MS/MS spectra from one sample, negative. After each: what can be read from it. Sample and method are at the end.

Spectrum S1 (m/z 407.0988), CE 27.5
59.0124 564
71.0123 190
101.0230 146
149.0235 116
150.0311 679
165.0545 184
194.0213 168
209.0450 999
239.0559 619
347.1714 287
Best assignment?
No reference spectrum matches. No formula scored well. Small ions: 150.0311 C6H4N3O2-.

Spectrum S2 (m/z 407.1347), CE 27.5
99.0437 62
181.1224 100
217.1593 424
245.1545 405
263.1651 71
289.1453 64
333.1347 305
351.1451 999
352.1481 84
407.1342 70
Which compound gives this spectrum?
Tentative composition C20H23O9-. (p = 0.57).
Peaks: 407.1342: C20H23O9- precursor | 351.1451: C18H23O7- | 333.1347: C18H21O6- | 289.1453: C17H21O4- | 245.1545: C16H21O2-

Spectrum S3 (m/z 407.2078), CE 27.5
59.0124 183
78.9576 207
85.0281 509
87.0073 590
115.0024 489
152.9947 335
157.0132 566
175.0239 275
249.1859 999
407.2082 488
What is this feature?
Composition C22H31O7-; not identified further.

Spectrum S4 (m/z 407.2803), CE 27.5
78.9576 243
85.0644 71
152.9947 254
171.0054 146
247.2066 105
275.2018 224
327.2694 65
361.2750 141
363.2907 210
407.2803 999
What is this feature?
Composition C24H39O5-; not identified further. Class: Fatty Acyls. (p = 1.00).
Peaks: 407.2803: C24H39O5- precursor | 363.2907: C23H39O3- | 361.2750: C23H37O3- | 327.2694: C23H35O- | 275.2018: C18H27O2- | 247.2066: C17H27O-

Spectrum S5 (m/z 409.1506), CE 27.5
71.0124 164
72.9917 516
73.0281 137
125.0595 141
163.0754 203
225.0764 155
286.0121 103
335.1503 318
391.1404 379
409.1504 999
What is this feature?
Composition C20H25O9-; not identified further.

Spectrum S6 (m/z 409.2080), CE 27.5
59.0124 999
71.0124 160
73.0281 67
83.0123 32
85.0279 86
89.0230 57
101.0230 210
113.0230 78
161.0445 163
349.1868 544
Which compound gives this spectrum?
Tentative composition C18H33O10-. This spectrum alone may not be enough to confirm it.

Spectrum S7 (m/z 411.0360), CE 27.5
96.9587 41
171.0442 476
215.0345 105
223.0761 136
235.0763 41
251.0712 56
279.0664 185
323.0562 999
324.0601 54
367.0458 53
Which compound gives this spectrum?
Tentative composition C20H11O10-. (p = 0.82).
Peaks: 367.0458: C19H11O8- | 323.0562: C18H11O6- | 279.0664: C17H11O4- | 215.0345: C12H7O4-

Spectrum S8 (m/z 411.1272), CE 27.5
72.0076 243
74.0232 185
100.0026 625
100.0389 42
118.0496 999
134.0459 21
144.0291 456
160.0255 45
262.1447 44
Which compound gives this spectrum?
Tentative composition C15H19N6O8-. Class: Purine nucleosides. (p = 0.88).
Peaks: 160.0255: C5H6NO5-

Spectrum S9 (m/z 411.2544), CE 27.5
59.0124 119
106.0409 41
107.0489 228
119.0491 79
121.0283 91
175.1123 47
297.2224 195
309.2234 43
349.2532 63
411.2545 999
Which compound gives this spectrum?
Ion C26H35O4-, likely [M-H]- of C26H36O4; structure open.

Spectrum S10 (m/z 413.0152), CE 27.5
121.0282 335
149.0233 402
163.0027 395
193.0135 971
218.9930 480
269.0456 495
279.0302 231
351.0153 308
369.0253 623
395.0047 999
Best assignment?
Tentative composition C14H14N4O5PS2-. (p = 0.59).
Peaks: 395.0047: C14H12N4O4PS2- | 369.0253: C13H14N4O3PS2- | 269.0456: C9H10N4O4P-

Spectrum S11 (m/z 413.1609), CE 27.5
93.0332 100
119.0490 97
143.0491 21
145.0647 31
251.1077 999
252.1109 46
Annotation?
Ion C23H25O7-, likely [M-H]- of C23H26O7; structure open. (p = 0.86).
Peaks: 251.1077: C17H15O2-

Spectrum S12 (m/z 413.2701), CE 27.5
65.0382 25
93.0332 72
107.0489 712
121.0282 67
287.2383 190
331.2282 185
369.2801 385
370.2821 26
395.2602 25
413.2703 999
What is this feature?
Ion C26H37O4-, likely [M-H]- of C26H38O4; structure open.

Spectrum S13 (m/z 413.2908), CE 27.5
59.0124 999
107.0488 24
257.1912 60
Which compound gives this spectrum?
Ion C23H41O6-, likely [M-H]- of C23H42O6; structure open.

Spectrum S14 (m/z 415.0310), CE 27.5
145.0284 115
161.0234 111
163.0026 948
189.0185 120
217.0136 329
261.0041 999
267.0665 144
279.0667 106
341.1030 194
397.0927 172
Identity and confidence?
Ion C19H11O11-, likely [M-H]- of C19H12O11; structure open.

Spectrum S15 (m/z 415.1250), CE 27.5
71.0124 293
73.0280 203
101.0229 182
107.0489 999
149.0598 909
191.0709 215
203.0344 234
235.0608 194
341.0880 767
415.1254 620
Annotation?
Composition C18H23O11-; not identified further.

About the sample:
Study organism: Ginkgo biloba
MS platform: Q Exactive
Study: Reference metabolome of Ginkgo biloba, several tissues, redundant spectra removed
